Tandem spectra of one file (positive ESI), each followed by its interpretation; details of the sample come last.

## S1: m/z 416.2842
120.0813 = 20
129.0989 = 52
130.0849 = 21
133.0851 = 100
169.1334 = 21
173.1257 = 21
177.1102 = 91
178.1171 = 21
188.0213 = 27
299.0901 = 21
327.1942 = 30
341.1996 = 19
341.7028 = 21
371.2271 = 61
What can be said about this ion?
Losses from the precursor: C2H7N to 371.2271. Fragments with one fitting formula: 120.0813 C8H10N+. Commonly read as 120.0813 (phenylalanine immonium), though other structures fit. No confident formula. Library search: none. It comes off at 146 s.

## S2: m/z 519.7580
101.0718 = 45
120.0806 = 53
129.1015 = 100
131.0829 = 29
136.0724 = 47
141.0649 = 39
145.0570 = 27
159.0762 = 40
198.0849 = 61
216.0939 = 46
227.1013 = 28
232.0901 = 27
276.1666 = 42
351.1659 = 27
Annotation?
Fragments with one fitting formula: 120.0806 C8H10N+, 101.0718 C4H9N2O+. Commonly read as 120.0806 (phenylalanine immonium), though other structures fit. No confident formula. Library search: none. It comes off at 148 s.

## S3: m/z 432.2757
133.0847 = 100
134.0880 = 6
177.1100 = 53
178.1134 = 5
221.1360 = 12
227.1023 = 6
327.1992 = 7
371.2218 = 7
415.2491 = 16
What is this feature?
Tentatively Nonaethylene glycol, OCCOCCOCCOCCOCCOCCOCCOCCOCCO or a related isomer (C18H38O10, [M+NH4]+). This scan alone may not settle the call. It comes off at 149 s.
Structure candidates for C18H38O10 [M+NH4]+, most likely first: Nonaethylene glycol, OCCOCCOCCOCCOCCOCCOCCOCCOCCO 0.43; not listed 0.57
Annotated peaks: 133.0847 C6H13O3+; 221.1360 C10H21O5+; 327.1992 C14H31O8+

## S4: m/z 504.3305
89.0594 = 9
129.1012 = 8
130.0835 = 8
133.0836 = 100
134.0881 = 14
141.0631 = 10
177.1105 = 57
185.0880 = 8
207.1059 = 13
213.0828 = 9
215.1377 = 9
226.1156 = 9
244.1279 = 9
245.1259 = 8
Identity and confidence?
Fragments with one fitting formula: 89.0594 C4H9O2+. No confident formula. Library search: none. It comes off at 155 s.

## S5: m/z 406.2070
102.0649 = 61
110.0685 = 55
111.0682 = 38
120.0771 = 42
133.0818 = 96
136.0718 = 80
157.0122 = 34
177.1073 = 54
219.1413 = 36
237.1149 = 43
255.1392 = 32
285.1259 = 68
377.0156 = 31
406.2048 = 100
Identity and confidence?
Fragments with one fitting formula: 102.0649 C3H8N3O+. No confident formula. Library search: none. It comes off at 166 s.

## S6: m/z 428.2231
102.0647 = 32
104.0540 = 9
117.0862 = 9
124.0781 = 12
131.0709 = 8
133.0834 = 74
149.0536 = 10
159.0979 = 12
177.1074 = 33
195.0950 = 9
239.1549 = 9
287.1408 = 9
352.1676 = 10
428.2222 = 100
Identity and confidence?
Fragments with one fitting formula: 102.0647 C3H8N3O+. No confident formula. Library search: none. It comes off at 167 s.

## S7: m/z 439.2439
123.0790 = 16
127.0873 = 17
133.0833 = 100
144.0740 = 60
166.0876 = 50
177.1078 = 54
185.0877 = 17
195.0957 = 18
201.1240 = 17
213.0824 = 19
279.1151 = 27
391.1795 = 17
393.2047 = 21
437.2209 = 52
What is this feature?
Losses from the precursor: C2H6O to 393.2047. Fragments with one fitting formula: 127.0873 C6H11N2O+. No confident formula. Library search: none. It comes off at 167 s.

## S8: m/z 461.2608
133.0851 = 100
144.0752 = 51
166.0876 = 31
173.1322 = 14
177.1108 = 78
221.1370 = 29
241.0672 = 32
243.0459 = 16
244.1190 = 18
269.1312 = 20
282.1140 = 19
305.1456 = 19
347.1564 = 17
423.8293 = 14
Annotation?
Fragments with one fitting formula: 173.1322 C13H17+, 144.0752 C5H10N3O2+. No confident formula. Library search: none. It comes off at 168 s.

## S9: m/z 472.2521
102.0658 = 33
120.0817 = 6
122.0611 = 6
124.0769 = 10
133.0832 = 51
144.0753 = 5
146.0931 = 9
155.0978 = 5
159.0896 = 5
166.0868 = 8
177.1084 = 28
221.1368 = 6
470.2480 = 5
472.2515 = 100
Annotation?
Fragments with one fitting formula: 144.0753 C5H10N3O2+, 120.0817 C8H10N+. No confident formula. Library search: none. It comes off at 169 s.

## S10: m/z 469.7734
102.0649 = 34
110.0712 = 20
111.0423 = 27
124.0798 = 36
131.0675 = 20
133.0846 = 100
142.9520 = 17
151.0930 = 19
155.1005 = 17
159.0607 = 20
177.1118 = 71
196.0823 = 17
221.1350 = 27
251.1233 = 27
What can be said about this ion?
Fragments with one fitting formula: 102.0649 C3H8N3O+. No confident formula. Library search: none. It comes off at 169 s.

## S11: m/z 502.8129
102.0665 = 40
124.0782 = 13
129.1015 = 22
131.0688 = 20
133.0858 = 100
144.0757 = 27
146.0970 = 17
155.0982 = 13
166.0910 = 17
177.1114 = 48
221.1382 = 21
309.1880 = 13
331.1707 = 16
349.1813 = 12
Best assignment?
Fragments with one fitting formula: 146.0970 C10H12N+. No confident formula. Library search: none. It comes off at 170 s.

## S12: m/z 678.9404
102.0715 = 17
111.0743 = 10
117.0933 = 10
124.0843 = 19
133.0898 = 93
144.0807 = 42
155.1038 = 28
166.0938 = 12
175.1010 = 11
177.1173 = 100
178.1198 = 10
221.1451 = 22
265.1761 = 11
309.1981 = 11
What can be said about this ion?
Fragments with one fitting formula: 144.0807 C10H10N+. No confident formula. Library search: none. It comes off at 177 s.

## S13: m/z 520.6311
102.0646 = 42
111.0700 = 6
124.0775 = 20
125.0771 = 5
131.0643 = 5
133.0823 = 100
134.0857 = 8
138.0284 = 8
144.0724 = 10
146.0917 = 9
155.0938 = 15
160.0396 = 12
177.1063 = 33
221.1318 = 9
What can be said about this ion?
Fragments with one fitting formula: 138.0284 C5H4N3O2+, 102.0646 C3H8N3O+. No confident formula. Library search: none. It comes off at 180 s.

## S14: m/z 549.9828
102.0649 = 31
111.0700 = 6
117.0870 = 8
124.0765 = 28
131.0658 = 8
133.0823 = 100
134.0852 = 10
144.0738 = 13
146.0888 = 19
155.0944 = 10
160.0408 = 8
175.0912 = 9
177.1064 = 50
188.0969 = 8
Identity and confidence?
Fragments with one fitting formula: 124.0765 C7H10NO+, 102.0649 C3H8N3O+. No confident formula. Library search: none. It comes off at 181 s.

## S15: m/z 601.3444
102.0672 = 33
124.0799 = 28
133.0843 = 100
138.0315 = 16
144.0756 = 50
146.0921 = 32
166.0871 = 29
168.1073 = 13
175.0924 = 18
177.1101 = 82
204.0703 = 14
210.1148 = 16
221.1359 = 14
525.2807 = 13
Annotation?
Fragments with one fitting formula: 144.0756 C5H10N3O2+. No confident formula. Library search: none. It comes off at 183 s.

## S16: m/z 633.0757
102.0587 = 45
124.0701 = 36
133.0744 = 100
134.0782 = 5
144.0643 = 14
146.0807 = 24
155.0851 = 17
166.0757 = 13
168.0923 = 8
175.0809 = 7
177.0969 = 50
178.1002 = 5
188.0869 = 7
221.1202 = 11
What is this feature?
Fragments with one fitting formula: 155.0851 C12H11+, 146.0807 C6H12NO3+. No confident formula. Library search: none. It comes off at 190 s.

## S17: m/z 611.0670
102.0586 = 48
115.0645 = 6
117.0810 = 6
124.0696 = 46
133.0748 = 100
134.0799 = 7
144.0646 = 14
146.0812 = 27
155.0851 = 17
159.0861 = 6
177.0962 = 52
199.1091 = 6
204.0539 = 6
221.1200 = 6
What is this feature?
Fragments with one fitting formula: 155.0851 C12H11+, 146.0812 C6H12NO3+. No confident formula. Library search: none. It comes off at 190 s.

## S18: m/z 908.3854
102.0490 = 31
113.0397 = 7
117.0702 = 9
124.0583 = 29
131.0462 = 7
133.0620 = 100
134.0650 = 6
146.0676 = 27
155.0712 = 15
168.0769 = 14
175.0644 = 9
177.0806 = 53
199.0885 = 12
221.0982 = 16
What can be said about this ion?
Fragments with one fitting formula: 117.0702 C9H9+. No confident formula. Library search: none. It comes off at 203 s.

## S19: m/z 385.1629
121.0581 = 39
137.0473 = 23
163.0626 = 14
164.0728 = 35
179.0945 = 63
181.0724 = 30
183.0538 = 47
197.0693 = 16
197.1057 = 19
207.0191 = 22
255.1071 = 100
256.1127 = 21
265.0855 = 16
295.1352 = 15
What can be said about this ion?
No confident formula. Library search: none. It comes off at 212 s.

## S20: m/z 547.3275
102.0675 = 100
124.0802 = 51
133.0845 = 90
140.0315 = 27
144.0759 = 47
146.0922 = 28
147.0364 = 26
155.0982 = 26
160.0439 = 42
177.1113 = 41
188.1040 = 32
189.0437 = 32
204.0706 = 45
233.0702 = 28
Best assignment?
Tentative composition C24H51O13+. This scan alone may not settle the call. Some main peaks are unassigned, so the spectrum may be mixed. It comes off at 217 s.

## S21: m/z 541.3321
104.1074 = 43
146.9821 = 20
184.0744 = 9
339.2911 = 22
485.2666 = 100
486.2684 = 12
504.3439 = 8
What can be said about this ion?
Losses from the precursor: C4H8 to 485.2666. Fragments with one fitting formula: 104.1074 C5H14NO+. Commonly read as 104.1074 (choline), though other structures fit. No confident formula. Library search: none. It comes off at 372 s.

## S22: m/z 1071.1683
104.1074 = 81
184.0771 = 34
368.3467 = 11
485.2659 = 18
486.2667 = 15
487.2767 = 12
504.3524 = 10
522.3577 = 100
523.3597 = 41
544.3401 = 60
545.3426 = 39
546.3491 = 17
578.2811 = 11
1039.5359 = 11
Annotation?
Fragments with one fitting formula: 104.1074 C5H14NO+. Commonly read as 104.1074 (choline), though other structures fit. No confident formula. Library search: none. It comes off at 373 s.

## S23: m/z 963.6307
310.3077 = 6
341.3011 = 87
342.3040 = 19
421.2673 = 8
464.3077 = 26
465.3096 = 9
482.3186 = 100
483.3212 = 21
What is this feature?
Composition C46H97N2O14P2+; not identified further. It comes off at 404 s.

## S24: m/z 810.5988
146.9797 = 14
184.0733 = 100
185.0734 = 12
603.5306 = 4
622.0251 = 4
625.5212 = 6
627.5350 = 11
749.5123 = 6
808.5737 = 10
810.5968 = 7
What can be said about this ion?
Probably PC 38:4, C46H84NO8P, as [M+H]+. It comes off at 484 s.
Annotated peaks: 184.0733 C5H15NO4P+; 603.5306 C39H71O4+; 625.5212 C41H69O4+; 627.5350 C41H71O4+; 810.5968 C46H85NO8P+ (precursor)

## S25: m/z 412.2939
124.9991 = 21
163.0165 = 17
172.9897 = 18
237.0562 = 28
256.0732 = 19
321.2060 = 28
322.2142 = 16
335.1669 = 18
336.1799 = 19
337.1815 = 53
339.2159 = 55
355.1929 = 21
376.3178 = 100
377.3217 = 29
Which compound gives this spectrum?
Losses from the precursor: HCl to 376.3178. No confident formula. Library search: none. It comes off at 501 s.

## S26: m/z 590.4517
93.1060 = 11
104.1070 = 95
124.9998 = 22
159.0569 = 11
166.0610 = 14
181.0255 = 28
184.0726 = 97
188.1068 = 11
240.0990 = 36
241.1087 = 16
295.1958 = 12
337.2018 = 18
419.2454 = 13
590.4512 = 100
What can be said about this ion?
A weak lead: LPC O-24:2, C32H64NO6P, [M+H]+. It comes off at 552 s.
Annotated peaks: 104.1070 C5H14NO+; 124.9998 C2H6O4P+; 166.0610 C5H13NO3P+; 181.0255 C5H10O5P+; 184.0726 C5H15NO4P+; 188.1068 C12H14NO+; 240.0990 C8H19NO5P+; 590.4512 C32H65NO6P+ (precursor)

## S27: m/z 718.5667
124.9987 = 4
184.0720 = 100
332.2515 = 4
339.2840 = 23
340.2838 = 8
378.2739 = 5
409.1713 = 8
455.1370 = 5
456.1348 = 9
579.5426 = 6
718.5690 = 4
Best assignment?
A weak lead: PC O-32:1, C40H80NO7P, [M+H]+. It comes off at 558 s.
Annotated peaks: 124.9987 C2H6O4P+; 184.0720 C5H15NO4P+; 340.2838 C20H38NO3+; 378.2739 C19H41NO4P+; 718.5690 C40H81NO7P+ (precursor)

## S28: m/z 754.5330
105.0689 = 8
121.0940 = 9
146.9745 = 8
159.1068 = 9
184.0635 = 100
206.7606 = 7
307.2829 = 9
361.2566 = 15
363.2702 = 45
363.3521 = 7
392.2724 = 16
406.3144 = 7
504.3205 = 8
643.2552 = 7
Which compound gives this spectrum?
Tentative composition C42H77NO8P+. This scan alone may not settle the call. It comes off at 570 s.
Annotated peaks: 105.0689 C8H9+

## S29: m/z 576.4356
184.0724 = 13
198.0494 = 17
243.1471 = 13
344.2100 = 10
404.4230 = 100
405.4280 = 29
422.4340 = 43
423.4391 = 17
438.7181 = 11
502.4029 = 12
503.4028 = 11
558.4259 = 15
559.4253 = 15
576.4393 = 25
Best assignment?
Losses from the precursor: H2O to 558.4259. Candidate ion formulas, none certain: C33H58N3O5+ (69% of fragment height). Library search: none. It comes off at 599 s.

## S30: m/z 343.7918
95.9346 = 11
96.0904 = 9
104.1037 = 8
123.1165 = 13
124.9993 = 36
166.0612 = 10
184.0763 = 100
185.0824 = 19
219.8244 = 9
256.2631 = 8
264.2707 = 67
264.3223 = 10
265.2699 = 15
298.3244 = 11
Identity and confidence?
Fragments with one fitting formula: 123.1165 C9H15+. No confident formula. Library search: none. It comes off at 643 s.

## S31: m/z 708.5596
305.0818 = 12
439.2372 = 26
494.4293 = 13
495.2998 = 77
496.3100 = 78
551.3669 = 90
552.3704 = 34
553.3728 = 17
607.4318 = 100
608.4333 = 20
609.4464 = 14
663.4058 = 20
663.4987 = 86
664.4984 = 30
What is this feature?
Losses from the precursor: C2H7N to 663.4987. Candidate ion formulas, none certain: C38H78NO10+ (73% of fragment height). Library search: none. It comes off at 826 s.

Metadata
Organism or sample type: Homo sapiens
Acquired on: maXis
Preparation in this study: 2013 protocol into aqueous and organic fractions; UPLC-QTOF MS on a maXis instrument.
Method: organic extract, maXis
Material: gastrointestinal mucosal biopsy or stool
Data set: Human dataset
